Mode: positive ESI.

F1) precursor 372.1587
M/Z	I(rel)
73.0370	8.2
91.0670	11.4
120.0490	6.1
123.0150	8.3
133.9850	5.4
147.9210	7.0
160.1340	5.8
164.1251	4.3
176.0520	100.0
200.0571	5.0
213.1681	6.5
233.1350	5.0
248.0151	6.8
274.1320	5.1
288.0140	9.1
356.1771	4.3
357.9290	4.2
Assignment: Ion formula C19H23ClN5O+; adduct and structure open. A better scan would help confirm this. Some main peaks are unassigned, so the spectrum may be mixed. Eluted at 7.7 min.

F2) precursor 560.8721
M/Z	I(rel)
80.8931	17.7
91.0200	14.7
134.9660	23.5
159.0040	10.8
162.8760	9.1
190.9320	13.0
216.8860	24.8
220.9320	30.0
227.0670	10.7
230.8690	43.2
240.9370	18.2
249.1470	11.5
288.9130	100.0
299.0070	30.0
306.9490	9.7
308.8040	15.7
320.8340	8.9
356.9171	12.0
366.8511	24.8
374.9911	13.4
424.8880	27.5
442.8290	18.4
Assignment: Reads as inorganic or metal-containing ion. Eluted at 7.7 min.

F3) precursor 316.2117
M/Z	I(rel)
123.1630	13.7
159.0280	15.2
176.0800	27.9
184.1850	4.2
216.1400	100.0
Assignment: Ion formula C16H30NO5+; adduct and structure open. A better scan would help confirm this. Eluted at 7.7 min.

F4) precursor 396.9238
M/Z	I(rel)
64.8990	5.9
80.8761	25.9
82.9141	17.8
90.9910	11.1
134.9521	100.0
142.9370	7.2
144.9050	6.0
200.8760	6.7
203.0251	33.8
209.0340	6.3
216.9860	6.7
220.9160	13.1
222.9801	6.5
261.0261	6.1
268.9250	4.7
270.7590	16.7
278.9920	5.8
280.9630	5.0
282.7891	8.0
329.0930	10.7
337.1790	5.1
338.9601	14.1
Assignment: Reads as inorganic or metal-containing ion. Eluted at 7.7 min.

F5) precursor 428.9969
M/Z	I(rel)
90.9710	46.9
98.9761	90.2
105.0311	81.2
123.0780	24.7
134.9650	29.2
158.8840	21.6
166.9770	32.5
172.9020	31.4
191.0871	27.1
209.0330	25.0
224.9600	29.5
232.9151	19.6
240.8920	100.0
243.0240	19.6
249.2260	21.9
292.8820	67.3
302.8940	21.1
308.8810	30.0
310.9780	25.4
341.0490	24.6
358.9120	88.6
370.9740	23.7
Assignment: Reads as inorganic or metal-containing ion. Eluted at 7.7 min.

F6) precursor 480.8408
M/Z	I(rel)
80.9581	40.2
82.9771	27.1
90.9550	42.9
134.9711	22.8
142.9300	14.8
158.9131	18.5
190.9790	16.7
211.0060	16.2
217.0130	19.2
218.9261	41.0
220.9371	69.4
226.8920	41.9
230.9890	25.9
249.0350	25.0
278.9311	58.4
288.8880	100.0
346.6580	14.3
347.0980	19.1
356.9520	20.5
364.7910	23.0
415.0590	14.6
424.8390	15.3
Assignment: Reads as inorganic or metal-containing ion. Eluted at 7.7 min.

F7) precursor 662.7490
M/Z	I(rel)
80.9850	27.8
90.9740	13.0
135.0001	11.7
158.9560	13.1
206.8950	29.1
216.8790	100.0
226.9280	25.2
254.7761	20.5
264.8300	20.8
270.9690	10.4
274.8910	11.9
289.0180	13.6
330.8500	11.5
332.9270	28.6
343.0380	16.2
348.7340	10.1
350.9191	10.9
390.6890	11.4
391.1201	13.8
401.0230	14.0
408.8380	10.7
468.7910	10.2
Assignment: Reads as inorganic or metal-containing ion. Eluted at 7.7 min.

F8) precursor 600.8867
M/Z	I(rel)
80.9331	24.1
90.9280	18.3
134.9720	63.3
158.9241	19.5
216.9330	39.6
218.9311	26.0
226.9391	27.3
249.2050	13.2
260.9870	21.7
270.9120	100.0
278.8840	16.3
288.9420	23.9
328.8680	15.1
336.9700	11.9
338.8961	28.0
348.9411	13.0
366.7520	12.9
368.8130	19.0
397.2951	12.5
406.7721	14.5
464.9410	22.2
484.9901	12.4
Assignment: Reads as inorganic or metal-containing ion. Eluted at 7.7 min.

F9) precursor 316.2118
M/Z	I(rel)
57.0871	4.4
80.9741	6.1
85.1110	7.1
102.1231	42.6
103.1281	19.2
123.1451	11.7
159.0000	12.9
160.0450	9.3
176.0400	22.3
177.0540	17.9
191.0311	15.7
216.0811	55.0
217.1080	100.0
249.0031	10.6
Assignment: Tentative composition C16H30NO5+. Some main peaks are unassigned, so the spectrum may be mixed. Eluted at 7.7 min.

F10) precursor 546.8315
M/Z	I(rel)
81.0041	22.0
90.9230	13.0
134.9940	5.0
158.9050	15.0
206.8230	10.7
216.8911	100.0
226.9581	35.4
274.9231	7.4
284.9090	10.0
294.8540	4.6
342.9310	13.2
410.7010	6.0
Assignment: Reads as inorganic or metal-containing ion. Eluted at 7.7 min.

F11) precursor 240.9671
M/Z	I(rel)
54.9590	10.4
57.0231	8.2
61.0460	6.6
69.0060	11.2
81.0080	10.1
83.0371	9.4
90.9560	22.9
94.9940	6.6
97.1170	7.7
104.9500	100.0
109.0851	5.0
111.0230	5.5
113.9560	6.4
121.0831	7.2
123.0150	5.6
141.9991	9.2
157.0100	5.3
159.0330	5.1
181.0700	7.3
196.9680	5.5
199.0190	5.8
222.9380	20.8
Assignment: Probably not a sample metabolite as such: salt cluster ion, C4H3O4F3Na3+. A better scan would help confirm this. Eluted at 7.7 min.

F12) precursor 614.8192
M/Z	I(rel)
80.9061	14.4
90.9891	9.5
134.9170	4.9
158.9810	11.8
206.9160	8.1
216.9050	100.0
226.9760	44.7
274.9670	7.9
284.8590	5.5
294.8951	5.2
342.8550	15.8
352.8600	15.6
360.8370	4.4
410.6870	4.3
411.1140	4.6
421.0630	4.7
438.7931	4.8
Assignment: Reads as inorganic or metal-containing ion. Eluted at 7.7 min.

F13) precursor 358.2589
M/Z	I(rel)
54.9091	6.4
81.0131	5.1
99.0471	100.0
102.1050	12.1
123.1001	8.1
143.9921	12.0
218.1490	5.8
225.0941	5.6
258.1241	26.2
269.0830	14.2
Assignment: Tentative composition C19H36NO5+. Some main peaks are unassigned, so the spectrum may be mixed. Eluted at 7.7 min.

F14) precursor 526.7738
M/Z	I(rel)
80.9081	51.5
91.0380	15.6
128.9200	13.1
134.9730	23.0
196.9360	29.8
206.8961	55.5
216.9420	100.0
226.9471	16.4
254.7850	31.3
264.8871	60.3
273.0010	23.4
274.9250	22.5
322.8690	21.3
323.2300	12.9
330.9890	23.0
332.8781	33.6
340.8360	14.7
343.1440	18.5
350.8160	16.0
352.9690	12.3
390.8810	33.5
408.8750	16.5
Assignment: Reads as inorganic or metal-containing ion. Eluted at 7.7 min.

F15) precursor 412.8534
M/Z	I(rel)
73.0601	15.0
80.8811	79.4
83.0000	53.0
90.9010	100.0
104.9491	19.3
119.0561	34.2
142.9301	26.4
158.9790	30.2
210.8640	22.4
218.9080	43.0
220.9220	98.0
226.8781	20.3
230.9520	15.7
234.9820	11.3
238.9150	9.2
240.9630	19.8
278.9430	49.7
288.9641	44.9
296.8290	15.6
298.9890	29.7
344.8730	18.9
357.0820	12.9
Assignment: Reads as inorganic or metal-containing ion. Eluted at 7.7 min.

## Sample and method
Organism: Homo sapiens
Mass spectrometer: Orbitrap Eclipse
Preparation in this study: NIST SRM 1950 plasma lipid extract, capillary nanoLC, nanoelectrospray, Orbitrap Eclipse; data-dependent MS/MS acquired in Orbitrap or linear ion trap.
Study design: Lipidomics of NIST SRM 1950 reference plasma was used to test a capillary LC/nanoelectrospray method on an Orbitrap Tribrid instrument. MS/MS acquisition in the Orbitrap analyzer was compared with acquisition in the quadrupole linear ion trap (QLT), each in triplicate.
Method: MS/MS in quadrupole linear ion trap
Material: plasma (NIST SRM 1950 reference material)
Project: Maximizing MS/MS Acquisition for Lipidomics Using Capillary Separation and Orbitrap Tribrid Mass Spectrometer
